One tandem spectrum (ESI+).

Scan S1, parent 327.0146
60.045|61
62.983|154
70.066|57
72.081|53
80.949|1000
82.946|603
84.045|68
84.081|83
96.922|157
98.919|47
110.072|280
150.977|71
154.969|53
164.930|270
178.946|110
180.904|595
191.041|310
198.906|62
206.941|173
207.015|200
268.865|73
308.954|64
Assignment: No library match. Formula: undetermined. By mass alone: 110.072 C5H8N3+, 84.081 C5H10N+, 84.045 C4H6NO+, 72.081 C4H10N+, 70.066 C4H8N+, 60.045 C2H6NO+. Possible markers: 110.072 (histidine immonium). tR 0.3 min.

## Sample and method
Sample origin: Mus musculus
MS platform: Q Exactive Plus
Treatment: influenza A virus infection
Method: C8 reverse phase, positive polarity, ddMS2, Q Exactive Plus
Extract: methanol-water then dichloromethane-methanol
Latitude and longitude as deposited: 35.19 N, 97.44 W
Material: lung tissue
Health: influenza
Dataset: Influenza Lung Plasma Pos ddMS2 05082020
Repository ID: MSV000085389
